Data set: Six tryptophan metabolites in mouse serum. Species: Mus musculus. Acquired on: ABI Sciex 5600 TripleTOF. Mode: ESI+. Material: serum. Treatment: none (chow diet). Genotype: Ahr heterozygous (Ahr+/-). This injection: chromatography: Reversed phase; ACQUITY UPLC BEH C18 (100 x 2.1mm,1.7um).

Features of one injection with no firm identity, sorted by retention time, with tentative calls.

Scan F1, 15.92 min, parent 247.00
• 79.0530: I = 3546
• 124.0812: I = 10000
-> Likely inorganic or metal-containing ion. This scan alone may not settle the call. Estimated probability 0.78.

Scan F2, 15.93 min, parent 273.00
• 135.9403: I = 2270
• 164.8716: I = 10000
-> Likely inorganic or metal-containing ion. This scan alone may not settle the call. Estimated probability 0.78.

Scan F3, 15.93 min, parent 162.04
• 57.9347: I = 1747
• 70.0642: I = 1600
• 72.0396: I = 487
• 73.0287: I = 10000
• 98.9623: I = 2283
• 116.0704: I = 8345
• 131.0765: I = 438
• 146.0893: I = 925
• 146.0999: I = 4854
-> Fragments with one fitting formula: 73.0287 C3H5O2+.

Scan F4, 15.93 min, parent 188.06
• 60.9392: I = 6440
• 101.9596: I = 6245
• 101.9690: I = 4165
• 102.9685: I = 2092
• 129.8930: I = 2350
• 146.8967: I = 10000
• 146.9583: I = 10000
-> Likely inorganic or metal-containing ion. Estimated probability 0.80.

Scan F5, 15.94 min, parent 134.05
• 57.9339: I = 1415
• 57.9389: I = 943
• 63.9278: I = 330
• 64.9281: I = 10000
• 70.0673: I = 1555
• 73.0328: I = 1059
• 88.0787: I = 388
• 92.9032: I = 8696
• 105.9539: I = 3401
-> Likely inorganic or metal-containing ion. Estimated probability 0.80.

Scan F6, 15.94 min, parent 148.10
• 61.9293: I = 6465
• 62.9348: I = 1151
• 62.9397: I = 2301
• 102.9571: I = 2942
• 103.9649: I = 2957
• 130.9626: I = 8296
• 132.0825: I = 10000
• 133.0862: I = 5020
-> Likely inorganic or metal-containing ion. This scan alone may not settle the call. Estimated probability 0.78.

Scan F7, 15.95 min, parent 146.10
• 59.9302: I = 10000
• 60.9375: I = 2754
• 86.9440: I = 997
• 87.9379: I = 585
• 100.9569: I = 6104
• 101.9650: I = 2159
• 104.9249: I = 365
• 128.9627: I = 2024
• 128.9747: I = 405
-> Likely inorganic or metal-containing ion. Estimated probability 0.80.

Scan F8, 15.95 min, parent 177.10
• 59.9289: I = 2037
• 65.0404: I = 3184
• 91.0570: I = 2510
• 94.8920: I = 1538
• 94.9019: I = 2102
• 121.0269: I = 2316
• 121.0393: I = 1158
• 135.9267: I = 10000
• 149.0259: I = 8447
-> Fragments with one fitting formula: 121.0393 C6H5N2O+.

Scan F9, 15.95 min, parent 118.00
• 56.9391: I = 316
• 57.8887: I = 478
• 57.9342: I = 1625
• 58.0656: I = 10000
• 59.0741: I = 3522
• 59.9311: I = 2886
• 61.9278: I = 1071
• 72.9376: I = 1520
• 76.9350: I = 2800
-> Likely inorganic or metal-containing ion. This scan alone may not settle the call. Estimated probability 0.78.

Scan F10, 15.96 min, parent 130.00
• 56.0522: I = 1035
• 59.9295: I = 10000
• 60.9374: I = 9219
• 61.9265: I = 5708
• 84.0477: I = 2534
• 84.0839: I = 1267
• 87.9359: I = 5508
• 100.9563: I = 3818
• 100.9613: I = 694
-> Likely inorganic or metal-containing ion. Estimated probability 0.80.

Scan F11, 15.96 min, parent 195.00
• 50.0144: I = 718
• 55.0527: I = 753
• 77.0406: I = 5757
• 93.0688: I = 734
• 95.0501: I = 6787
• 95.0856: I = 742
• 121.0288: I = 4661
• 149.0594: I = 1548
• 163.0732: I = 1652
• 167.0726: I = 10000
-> Unassigned.

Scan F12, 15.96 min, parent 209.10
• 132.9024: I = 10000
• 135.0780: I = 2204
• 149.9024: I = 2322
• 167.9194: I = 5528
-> Likely inorganic or metal-containing ion. This scan alone may not settle the call. Estimated probability 0.78.

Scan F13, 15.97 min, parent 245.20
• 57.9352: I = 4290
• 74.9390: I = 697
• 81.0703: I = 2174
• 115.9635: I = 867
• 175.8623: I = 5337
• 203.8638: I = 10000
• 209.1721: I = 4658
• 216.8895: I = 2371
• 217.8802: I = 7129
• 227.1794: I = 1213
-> Likely inorganic or metal-containing ion. This scan alone may not settle the call. Estimated probability 0.78.

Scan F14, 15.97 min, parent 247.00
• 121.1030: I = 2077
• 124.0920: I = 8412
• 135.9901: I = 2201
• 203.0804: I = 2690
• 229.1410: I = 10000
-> Likely inorganic or metal-containing ion. This scan alone may not settle the call. Estimated probability 0.78.

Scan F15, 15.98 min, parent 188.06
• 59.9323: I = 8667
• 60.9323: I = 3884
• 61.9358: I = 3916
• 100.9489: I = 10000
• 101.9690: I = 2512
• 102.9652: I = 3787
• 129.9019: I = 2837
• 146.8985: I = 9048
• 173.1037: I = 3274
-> Likely inorganic or metal-containing ion. This scan alone may not settle the call. Estimated probability 0.78.

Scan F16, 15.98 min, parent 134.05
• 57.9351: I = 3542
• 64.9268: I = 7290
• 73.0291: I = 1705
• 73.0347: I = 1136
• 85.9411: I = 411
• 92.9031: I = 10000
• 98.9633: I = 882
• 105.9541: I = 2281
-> Likely inorganic or metal-containing ion. Estimated probability 0.80.

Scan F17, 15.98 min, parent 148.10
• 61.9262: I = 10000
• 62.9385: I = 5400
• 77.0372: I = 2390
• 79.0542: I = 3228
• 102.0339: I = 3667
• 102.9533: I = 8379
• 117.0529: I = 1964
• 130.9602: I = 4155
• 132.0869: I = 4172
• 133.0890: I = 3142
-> Likely inorganic or metal-containing ion. Estimated probability 0.80.

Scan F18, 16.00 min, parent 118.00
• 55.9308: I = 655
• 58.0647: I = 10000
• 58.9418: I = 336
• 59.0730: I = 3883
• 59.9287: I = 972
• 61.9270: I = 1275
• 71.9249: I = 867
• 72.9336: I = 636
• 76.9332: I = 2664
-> Likely inorganic or metal-containing ion. This scan alone may not settle the call. Estimated probability 0.78.

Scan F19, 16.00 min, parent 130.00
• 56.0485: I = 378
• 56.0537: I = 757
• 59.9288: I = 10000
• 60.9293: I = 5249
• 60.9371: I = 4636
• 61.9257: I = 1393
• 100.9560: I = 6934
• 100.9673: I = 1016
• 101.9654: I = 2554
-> Likely inorganic or metal-containing ion. Estimated probability 0.80.

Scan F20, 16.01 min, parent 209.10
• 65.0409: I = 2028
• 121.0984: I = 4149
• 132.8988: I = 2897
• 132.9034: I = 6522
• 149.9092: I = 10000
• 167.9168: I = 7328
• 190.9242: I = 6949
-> Likely inorganic or metal-containing ion. Estimated probability 0.80.

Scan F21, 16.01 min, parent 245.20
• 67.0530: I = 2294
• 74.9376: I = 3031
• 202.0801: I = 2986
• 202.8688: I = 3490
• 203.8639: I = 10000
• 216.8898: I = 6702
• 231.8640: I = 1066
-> Likely inorganic or metal-containing ion. Estimated probability 0.80.

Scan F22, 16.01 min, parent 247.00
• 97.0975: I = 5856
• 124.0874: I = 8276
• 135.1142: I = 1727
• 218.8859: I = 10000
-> Likely inorganic or metal-containing ion. This scan alone may not settle the call. Estimated probability 0.78.

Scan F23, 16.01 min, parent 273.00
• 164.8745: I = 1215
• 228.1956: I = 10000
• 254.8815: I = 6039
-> Likely inorganic or metal-containing ion. This scan alone may not settle the call. Estimated probability 0.78.

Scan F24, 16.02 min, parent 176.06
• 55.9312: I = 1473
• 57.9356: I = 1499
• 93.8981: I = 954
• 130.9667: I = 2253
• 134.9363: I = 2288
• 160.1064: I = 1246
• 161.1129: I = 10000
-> Likely inorganic or metal-containing ion. This scan alone may not settle the call. Estimated probability 0.78.

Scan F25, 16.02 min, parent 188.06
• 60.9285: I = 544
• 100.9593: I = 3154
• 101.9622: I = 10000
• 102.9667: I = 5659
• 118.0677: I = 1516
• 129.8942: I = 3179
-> Likely inorganic or metal-containing ion. Estimated probability 0.80.

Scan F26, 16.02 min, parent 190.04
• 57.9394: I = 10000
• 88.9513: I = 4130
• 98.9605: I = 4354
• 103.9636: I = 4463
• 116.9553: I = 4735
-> Likely inorganic or metal-containing ion. This scan alone may not settle the call. Estimated probability 0.78.

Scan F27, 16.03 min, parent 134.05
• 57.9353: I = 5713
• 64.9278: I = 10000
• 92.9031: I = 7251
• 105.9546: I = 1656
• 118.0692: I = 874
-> Likely inorganic or metal-containing ion. This scan alone may not settle the call. Estimated probability 0.78.

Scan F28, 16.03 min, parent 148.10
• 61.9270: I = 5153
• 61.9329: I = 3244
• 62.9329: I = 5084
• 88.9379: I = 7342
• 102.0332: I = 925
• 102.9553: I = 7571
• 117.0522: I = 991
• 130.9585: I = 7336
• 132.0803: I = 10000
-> Likely inorganic or metal-containing ion. This scan alone may not settle the call. Estimated probability 0.78.

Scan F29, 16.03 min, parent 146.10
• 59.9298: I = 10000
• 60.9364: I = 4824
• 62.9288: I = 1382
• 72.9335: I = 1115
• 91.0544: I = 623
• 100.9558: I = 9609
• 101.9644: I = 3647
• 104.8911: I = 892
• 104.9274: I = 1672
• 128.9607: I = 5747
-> Likely inorganic or metal-containing ion. Estimated probability 0.80.

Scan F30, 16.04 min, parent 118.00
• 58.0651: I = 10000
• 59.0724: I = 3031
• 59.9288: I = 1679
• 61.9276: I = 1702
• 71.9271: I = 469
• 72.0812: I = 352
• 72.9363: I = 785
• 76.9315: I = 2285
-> Likely inorganic or metal-containing ion. This scan alone may not settle the call. Estimated probability 0.78.

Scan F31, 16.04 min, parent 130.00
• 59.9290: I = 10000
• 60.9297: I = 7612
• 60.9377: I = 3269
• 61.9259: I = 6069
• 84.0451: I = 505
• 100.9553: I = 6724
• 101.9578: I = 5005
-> Likely inorganic or metal-containing ion. Estimated probability 0.80.

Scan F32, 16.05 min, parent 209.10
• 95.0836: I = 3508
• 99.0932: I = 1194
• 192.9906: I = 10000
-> Likely inorganic or metal-containing ion. This scan alone may not settle the call. Estimated probability 0.78.

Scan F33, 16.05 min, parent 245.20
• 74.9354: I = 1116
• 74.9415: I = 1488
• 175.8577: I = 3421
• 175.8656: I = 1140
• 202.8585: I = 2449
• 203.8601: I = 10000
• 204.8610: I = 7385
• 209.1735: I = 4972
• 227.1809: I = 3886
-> Likely inorganic or metal-containing ion. This scan alone may not settle the call. Estimated probability 0.78.

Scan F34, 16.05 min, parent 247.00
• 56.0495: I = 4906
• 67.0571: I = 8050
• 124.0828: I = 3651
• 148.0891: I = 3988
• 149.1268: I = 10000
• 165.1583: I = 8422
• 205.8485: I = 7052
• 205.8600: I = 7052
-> Likely inorganic or metal-containing ion. This scan alone may not settle the call. Estimated probability 0.78.
